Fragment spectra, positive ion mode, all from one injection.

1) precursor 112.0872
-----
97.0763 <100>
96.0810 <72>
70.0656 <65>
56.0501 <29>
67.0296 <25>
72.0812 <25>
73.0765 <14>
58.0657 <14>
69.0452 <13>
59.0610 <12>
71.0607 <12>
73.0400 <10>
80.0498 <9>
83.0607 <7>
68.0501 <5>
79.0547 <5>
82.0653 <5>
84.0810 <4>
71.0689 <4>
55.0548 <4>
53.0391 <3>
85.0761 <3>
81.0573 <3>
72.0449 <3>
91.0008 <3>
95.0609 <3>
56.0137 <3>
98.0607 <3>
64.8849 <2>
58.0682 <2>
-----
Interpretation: Ion C5H10N3+, likely [M+H]+ of C5H9N3; structure open. It comes off at 9.3 min.
Peak assignments: 83.0607: C4H7N2+; 73.0765: C3H9N2+; 72.0812: C4H10N+; 71.0607: C3H7N2+; 70.0656: C4H8N+; 69.0452: C3H5N2+; 68.0501: C4H6N+; 67.0296: C3H3N2+; 59.0610: C2H7N2+; 58.0657: C3H8N+; 56.0501: C3H6N+

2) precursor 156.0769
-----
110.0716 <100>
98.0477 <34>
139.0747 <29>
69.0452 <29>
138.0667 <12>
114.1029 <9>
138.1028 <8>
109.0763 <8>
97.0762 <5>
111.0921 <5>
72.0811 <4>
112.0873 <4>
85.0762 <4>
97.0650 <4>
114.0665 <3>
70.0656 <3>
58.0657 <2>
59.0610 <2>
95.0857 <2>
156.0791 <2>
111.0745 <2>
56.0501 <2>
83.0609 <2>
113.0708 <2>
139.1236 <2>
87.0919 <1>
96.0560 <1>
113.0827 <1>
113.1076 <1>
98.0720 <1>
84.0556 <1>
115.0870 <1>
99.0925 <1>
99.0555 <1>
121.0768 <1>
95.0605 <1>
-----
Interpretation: [M+H]+ of C6H9N3O2, probably histidine, NC(Cc1c[nH]cn1)C(=O)O. It comes off at 9.4 min.
Candidates for C6H9N3O2 [M+H]+, with the chance of each: histidine, NC(Cc1c[nH]cn1)C(=O)O, p=0.78; other, p=0.22
Peak assignments: 139.0747: C6H9N3O+•; 138.0667: C6H8N3O+; 110.0716: C5H8N3+ histidine immonium; 97.0762: C5H9N2+; 69.0452: C3H5N2+

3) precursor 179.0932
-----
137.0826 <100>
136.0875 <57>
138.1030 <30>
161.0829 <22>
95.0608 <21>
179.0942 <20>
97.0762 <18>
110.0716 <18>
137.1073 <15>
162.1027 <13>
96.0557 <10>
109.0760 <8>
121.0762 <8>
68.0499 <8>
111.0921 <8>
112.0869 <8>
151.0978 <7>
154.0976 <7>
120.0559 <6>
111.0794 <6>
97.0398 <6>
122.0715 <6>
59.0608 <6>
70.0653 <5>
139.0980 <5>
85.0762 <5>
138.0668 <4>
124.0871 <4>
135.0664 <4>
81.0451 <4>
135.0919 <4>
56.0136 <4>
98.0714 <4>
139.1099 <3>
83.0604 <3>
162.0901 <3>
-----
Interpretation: Ion C8H11N4O+, likely [M+H]+ of C8H10N4O; structure open. It comes off at 9.4 min.
Peak assignments: 179.0942: C8H11N4O+ precursor; 161.0829: C8H9N4+; 151.0978: C7H11N4+; 138.0668: C6H8N3O+; 137.0826: C6H9N4+; 136.0875: C7H10N3+; 124.0871: C6H10N3+; 122.0715: C6H8N3+; 121.0762: C7H9N2+; 120.0559: C6H6N3+; 112.0869: C5H10N3+; 111.0921: C6H11N2+; 110.0716: C5H8N3+; 109.0760: C6H9N2+; 97.0762: C5H9N2+; 97.0398: C4H5N2O+; 96.0557: C4H6N3+; 95.0608: C5H7N2+; 85.0762: C4H9N2+; 70.0653: C4H8N+; 68.0499: C4H6N+; 59.0608: C2H7N2+

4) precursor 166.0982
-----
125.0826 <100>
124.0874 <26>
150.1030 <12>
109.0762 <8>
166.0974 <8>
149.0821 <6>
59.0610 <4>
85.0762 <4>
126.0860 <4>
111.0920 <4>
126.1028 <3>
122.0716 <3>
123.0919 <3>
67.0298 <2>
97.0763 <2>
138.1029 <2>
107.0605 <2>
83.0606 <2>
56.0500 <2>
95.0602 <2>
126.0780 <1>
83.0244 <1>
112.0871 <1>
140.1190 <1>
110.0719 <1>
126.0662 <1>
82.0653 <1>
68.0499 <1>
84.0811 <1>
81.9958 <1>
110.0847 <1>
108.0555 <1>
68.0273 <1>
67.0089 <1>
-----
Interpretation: Tentative composition C8H12N3O+. This scan alone may not settle the call. It comes off at 9.5 min.

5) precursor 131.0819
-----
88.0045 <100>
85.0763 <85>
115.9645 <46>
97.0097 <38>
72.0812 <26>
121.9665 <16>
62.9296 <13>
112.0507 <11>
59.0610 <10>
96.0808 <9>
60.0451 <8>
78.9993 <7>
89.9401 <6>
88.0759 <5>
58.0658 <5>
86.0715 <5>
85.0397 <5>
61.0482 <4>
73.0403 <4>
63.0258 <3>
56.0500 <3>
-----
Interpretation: Tentative composition C5H11N2O2+. Some main peaks are unassigned, so the spectrum may be mixed. It comes off at 9.5 min.

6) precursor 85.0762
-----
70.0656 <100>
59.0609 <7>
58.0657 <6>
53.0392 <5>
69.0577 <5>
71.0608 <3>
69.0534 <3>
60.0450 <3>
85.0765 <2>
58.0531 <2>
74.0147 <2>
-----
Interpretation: Ion C4H9N2+, likely [M+H]+ of C4H8N2; structure open. It comes off at 9.5 min.

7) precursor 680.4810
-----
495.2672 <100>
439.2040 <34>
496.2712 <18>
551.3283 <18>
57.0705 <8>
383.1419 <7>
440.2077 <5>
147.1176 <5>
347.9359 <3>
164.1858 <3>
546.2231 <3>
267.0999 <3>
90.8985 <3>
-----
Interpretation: [M+NH4]+ of C42H63O4P; a weak lead is Tris(2,4-di-tert-butylphenyl)phosphate, CC(C)(C)c1ccc(OP(=O)(Oc2ccc(C(C)(C)C)cc2C(C)(C)C)Oc2ccc(C(C)(C)C)cc2C(C)(C)C)c(C(C)(C)C)c1 or something close to it. It comes off at 9.6 min.
Candidates for C42H63O4P [M+NH4]+, with the chance of each: Tris(2,4-di-tert-butylphenyl)phosphate, CC(C)(C)c1ccc(OP(=O)(Oc2ccc(C(C)(C)C)cc2C(C)(C)C)Oc2ccc(C(C)(C)C)cc2C(C)(C)C)c(C(C)(C)C)c1, p=0.47; tris(3,5-ditert-butylphenyl) phosphate, CC(C)(C)c1cc(OP(=O)(Oc2cc(C(C)(C)C)cc(C(C)(C)C)c2)Oc2cc(C(C)(C)C)cc(C(C)(C)C)c2)cc(C(C)(C)C)c1, p=0.03; other, p=0.50
Peak assignments: 551.3283: C34H48O4P+; 495.2672: C30H40O4P+; 439.2040: C26H32O4P+; 383.1419: C22H24O4P+; 147.1176: C11H15+; 57.0705: C4H9+

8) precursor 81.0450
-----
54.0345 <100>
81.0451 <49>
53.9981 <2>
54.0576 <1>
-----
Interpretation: Ion C4H5N2+, likely [M+H]+ of C4H4N2; structure open. This scan alone may not settle the call. It comes off at 9.7 min.
Candidates for C4H4N2 [M+H]+, with the chance of each: Pyrimidine, c1cncnc1, p=0.27; Pyrazine, c1cnccn1, p=0.21; Pyridazine, c1ccnnc1, p=0.09; other, p=0.43
Peak assignments: 81.0451: C4H5N2+ precursor; 54.0345: C3H4N+

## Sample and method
Species: Homo sapiens
Acquired on: Q Exactive
Study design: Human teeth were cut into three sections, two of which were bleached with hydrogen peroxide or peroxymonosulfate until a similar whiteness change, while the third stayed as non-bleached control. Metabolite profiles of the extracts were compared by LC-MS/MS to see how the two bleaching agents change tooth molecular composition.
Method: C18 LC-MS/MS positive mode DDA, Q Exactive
Treatment: peroxymonosulfate bleaching
Material: tooth crown (enamel and dentin)
Project: phase 3 300 human teeth samples
Repository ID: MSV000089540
